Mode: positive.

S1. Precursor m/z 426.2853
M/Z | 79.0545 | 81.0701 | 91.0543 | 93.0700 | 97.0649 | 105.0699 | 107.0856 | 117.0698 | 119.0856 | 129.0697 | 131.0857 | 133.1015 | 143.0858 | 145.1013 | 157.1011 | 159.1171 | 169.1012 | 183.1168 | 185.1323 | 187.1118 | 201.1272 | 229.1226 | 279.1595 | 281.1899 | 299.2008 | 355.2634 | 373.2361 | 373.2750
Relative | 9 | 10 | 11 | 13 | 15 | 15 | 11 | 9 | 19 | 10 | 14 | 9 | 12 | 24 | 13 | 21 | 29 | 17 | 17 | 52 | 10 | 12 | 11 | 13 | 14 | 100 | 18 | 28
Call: Fragments with one fitting formula: 169.1012 C13H13+, 159.1171 C12H15+, 157.1011 C12H13+, 145.1013 C11H13+, 143.0858 C11H11+, 133.1015 C10H13+, 131.0857 C10H11+, 129.0697 C10H9+, 119.0856 C9H11+, 117.0698 C9H9+, 107.0856 C8H11+, 105.0699 C8H9+, 97.0649 C6H9O+, 93.0700 C7H9+, 91.0543 C7H7+, 81.0701 C6H9+, 79.0545 C6H7+. Eluted at 511 s.

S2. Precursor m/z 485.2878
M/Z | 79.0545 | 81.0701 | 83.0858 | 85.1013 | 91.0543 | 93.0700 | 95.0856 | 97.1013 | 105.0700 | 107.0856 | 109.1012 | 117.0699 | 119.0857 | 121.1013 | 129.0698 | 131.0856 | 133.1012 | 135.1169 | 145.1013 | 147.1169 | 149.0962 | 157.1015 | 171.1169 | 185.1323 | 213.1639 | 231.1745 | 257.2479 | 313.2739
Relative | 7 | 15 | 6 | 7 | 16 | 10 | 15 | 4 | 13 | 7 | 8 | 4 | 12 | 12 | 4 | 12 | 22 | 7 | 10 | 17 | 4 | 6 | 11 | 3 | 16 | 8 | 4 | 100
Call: Tentative composition C22H46O9P+. Another ion of the same compound would help confirm this. Eluted at 547 s.
Annotated peaks: 313.2739 C19H37O3+ loss of C3H9O6P; 257.2479 C16H33O2+; 231.1745 C16H23O+; 213.1639 C16H21+; 171.1169 C13H15+; 157.1015 C12H13+; 147.1169 C11H15+; 145.1013 C11H13+; 135.1169 C10H15+; 133.1012 C10H13+; 131.0856 C10H11+; 121.1013 C9H13+; 119.0857 C9H11+; 109.1012 C8H13+; 107.0856 C8H11+; 105.0700 C8H9+; 95.0856 C7H11+; 93.0700 C7H9+; 91.0543 C7H7+; 85.1013 C6H13+; 83.0858 C6H11+; 81.0701 C6H9+; 79.0545 C6H7+

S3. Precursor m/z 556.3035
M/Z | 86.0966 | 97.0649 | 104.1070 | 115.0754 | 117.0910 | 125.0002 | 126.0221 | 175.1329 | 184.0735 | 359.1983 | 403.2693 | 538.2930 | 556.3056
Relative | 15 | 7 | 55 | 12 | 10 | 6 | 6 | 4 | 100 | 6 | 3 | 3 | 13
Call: Ion C28H47NO8P+, likely [M+H]+ of C28H46NO8P; structure open. Likely class: Glycerophospholipids. Eluted at 511 s.
Annotated peaks: 556.3056 precursor; 359.1983 C18H32O5P+ loss of C10H15NO3; 184.0735 C5H15NO4P+; 125.0002 C2H6O4P+; 117.0910 C6H13O2+; 115.0754 C6H11O2+; 104.1070 C5H14NO+; 97.0649 C6H9O+; 86.0966 C5H12N+

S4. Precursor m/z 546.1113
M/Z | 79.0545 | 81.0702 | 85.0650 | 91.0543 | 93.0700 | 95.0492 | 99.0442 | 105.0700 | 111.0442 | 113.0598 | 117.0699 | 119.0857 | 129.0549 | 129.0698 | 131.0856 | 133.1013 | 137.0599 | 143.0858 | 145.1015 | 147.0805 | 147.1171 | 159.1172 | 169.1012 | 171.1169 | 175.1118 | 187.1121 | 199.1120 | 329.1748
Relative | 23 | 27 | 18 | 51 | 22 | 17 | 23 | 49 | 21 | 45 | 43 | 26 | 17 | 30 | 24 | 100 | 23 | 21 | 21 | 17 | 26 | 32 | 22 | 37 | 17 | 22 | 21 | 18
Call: Fragments with one fitting formula: 171.1169 C13H15+, 169.1012 C13H13+, 159.1172 C12H15+, 147.1171 C11H15+, 145.1015 C11H13+, 143.0858 C11H11+, 137.0599 C8H9O2+, 133.1013 C10H13+, 131.0856 C10H11+, 129.0698 C10H9+, 129.0549 C6H9O3+, 119.0857 C9H11+, 117.0699 C9H9+, 113.0598 C6H9O2+, 111.0442 C6H7O2+, 105.0700 C8H9+, 99.0442 C5H7O2+, 95.0492 C6H7O+, 93.0700 C7H9+, 91.0543 C7H7+, 85.0650 C5H9O+, 81.0702 C6H9+, 79.0545 C6H7+. Eluted at 564 s.

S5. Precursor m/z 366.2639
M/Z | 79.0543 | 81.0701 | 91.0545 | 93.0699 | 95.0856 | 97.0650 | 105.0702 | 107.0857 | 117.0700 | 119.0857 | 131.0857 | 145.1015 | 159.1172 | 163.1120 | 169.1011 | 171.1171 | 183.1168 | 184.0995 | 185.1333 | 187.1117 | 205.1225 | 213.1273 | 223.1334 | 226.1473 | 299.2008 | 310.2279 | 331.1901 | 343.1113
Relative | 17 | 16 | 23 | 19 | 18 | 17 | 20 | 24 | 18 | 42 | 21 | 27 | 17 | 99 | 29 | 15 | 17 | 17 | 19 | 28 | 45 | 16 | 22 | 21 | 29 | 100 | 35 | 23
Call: Tentative composition C21H36NO4+. Another ion of the same compound would help confirm this. Eluted at 551 s.
Annotated peaks: 299.2008 C20H27O2+ loss of CH9NO2; 223.1334 C13H19O3+ loss of C8H17NO; 205.1225 C13H17O2+ loss of C8H19NO2; 187.1117 C13H15O+ loss of C8H21NO3; 185.1333 C14H17+ loss of C7H19NO4; 183.1168 C14H15+ loss of C7H21NO4; 171.1171 C13H15+ loss of C8H21NO4; 169.1011 C13H13+ loss of C8H23NO4; 163.1120 C11H15O+; 159.1172 C12H15+; 145.1015 C11H13+; 131.0857 C10H11+; 119.0857 C9H11+; 117.0700 C9H9+; 107.0857 C8H11+; 105.0702 C8H9+; 97.0650 C6H9O+; 95.0856 C7H11+; 93.0699 C7H9+; 91.0545 C7H7+; 81.0701 C6H9+; 79.0543 C6H7+

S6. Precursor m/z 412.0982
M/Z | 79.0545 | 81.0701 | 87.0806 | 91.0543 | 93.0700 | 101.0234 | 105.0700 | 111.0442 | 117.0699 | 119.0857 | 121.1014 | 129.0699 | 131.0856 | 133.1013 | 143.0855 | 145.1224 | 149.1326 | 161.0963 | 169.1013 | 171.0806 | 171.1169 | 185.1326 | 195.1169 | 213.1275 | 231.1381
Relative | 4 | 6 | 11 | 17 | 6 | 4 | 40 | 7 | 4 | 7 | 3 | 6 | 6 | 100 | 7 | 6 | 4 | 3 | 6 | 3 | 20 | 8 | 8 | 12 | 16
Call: Candidate ion formulas, none certain: C12H24NNaO11P+ (score 0.13, explains 100%); C16H18N3O10+ (score 0.12, explains 94%). Fragments with one fitting formula: 171.1169 C13H15+, 169.1013 C13H13+, 145.1224 C8H17O2+, 143.0855 C11H11+, 133.1013 C10H13+, 131.0856 C10H11+, 129.0699 C10H9+, 119.0857 C9H11+, 111.0442 C6H7O2+, 105.0700 C8H9+, 93.0700 C7H9+, 91.0543 C7H7+, 87.0806 C5H11O+, 81.0701 C6H9+. Eluted at 506 s.

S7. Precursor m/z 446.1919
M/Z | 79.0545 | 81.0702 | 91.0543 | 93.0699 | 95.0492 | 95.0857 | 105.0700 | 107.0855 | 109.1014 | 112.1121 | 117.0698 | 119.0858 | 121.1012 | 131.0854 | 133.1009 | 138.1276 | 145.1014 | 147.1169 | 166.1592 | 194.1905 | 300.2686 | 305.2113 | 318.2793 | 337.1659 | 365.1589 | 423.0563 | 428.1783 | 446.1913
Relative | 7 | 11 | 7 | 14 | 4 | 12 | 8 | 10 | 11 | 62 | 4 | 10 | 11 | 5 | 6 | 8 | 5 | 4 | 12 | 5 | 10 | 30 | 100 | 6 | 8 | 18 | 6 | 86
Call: Fragments with one fitting formula: 166.1592 C11H20N+, 145.1014 C11H13+, 138.1276 C9H16N+, 133.1009 C10H13+, 131.0854 C10H11+, 121.1012 C9H13+, 119.0858 C9H11+, 112.1121 C7H14N+, 109.1014 C8H13+, 107.0855 C8H11+, 105.0700 C8H9+, 95.0857 C7H11+, 93.0699 C7H9+, 91.0543 C7H7+, 81.0702 C6H9+, 79.0545 C6H7+. Eluted at 502 s.

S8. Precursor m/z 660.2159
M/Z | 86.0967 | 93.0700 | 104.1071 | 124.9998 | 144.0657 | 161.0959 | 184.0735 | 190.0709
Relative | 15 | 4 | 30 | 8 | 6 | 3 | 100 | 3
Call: Fragments with one fitting formula: 144.0657 C6H10NO3+, 104.1071 C5H14NO+, 86.0967 C5H12N+. Eluted at 503 s.

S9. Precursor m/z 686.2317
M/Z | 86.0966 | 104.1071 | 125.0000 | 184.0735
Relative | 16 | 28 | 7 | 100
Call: Fragments with one fitting formula: 104.1071 C5H14NO+, 86.0966 C5H12N+. Eluted at 534 s.

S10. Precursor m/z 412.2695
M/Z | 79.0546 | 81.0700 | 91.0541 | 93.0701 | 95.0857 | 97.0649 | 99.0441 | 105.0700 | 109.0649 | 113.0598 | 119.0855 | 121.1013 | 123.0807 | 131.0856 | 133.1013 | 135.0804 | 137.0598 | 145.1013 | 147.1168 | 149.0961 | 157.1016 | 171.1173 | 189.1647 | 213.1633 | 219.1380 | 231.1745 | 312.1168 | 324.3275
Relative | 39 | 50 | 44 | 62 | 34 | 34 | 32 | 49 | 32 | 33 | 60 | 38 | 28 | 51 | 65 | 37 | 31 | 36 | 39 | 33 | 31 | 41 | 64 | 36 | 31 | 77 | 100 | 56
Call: Ion C22H38NO6+, likely [M+NH4]+ of C22H34O6; structure open. A better scan would help confirm this. Eluted at 518 s.
Annotated peaks: 231.1745 C16H23O+ loss of C6H15NO5; 219.1380 C14H19O2+ loss of C8H19NO4; 213.1633 C16H21+ loss of C6H17NO6; 189.1647 C14H21+; 171.1173 C13H15+; 157.1016 C12H13+; 149.0961 C10H13O+; 147.1168 C11H15+; 145.1013 C11H13+; 137.0598 C8H9O2+; 135.0804 C9H11O+; 133.1013 C10H13+; 131.0856 C10H11+; 123.0807 C8H11O+; 121.1013 C9H13+; 119.0855 C9H11+; 113.0598 C6H9O2+; 109.0649 C7H9O+; 105.0700 C8H9+; 99.0441 C5H7O2+; 97.0649 C6H9O+; 95.0857 C7H11+; 93.0701 C7H9+; 91.0541 C7H7+; 81.0700 C6H9+; 79.0546 C6H7+

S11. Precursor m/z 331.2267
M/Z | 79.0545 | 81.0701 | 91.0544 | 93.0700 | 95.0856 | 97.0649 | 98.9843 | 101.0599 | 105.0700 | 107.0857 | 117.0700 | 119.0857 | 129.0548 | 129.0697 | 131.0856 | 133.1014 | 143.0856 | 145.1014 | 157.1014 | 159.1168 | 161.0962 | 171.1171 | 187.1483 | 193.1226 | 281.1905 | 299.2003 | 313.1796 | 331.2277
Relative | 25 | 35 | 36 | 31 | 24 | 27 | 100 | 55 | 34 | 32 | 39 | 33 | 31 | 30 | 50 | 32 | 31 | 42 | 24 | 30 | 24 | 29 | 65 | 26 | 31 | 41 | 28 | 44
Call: Ion formula C21H31O3+; adduct and structure open. Eluted at 553 s.
Annotated peaks: 331.2277 precursor; 299.2003 C20H27O2+ loss of CH4O; 281.1905 C20H25O+ loss of CH6O2; 193.1226 C12H17O2+ loss of C9H14O; 187.1483 C14H19+ loss of C7H12O3; 171.1171 C13H15+ loss of C8H16O3; 161.0962 C11H13O+ loss of C10H18O2; 159.1168 C12H15+ loss of C9H16O3; 157.1014 C12H13+ loss of C9H18O3; 145.1014 C11H13+ loss of C10H18O3; 143.0856 C11H11+ loss of C10H20O3; 133.1014 C10H13+ loss of C11H18O3; 131.0856 C10H11+; 129.0697 C10H9+; 129.0548 C6H9O3+; 119.0857 C9H11+; 117.0700 C9H9+; 107.0857 C8H11+; 105.0700 C8H9+; 101.0599 C5H9O2+; 97.0649 C6H9O+; 95.0856 C7H11+; 93.0700 C7H9+; 91.0544 C7H7+; 81.0701 C6H9+; 79.0545 C6H7+

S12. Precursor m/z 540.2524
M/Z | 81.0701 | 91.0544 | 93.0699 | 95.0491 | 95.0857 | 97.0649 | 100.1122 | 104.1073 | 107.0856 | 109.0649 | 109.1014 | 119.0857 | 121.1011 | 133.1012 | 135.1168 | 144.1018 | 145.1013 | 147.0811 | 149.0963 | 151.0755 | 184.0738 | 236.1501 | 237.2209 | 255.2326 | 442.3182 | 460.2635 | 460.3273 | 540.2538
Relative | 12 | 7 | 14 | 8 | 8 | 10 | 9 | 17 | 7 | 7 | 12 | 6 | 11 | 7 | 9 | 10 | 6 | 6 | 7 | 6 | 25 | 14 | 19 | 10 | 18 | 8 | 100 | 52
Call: Fragments with one fitting formula: 151.0755 C9H11O2+, 149.0963 C10H13O+, 145.1013 C11H13+, 144.1018 C7H14NO2+, 135.1168 C10H15+, 133.1012 C10H13+, 121.1011 C9H13+, 119.0857 C9H11+, 109.1014 C8H13+, 109.0649 C7H9O+, 107.0856 C8H11+, 104.1073 C5H14NO+, 100.1122 C6H14N+, 97.0649 C6H9O+, 95.0857 C7H11+, 95.0491 C6H7O+, 93.0699 C7H9+, 91.0544 C7H7+, 81.0701 C6H9+. Eluted at 499 s.

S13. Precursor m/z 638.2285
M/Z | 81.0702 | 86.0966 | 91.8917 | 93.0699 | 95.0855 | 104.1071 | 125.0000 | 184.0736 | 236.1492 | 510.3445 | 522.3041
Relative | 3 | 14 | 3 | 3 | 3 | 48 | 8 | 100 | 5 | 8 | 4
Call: Candidate ion formulas, none certain: C26H40NO17+ (score 0.71, explains 76%). Fragments with one fitting formula: 104.1071 C5H14NO+, 86.0966 C5H12N+. Eluted at 529 s.

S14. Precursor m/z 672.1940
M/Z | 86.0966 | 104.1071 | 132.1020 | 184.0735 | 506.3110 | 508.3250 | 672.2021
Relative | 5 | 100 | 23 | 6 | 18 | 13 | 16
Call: Fragments with one fitting formula: 132.1020 C6H14NO2+, 104.1071 C5H14NO+. Eluted at 570 s.

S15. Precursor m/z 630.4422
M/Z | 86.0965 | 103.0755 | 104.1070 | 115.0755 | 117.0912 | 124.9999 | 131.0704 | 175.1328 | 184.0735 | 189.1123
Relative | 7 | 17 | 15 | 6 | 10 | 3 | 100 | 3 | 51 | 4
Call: Fragments with one fitting formula: 131.0704 C6H11O3+, 117.0912 C6H13O2+, 115.0755 C6H11O2+, 104.1070 C5H14NO+, 103.0755 C5H11O2+, 86.0965 C5H12N+. Eluted at 547 s.

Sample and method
Source given for the study: Ocean Environmental Samples
Acquired on: Q Exactive
Method: Q Exactive
Project: 220420 EcoHABMBARI0421 EnvMetabOrbi
MassIVE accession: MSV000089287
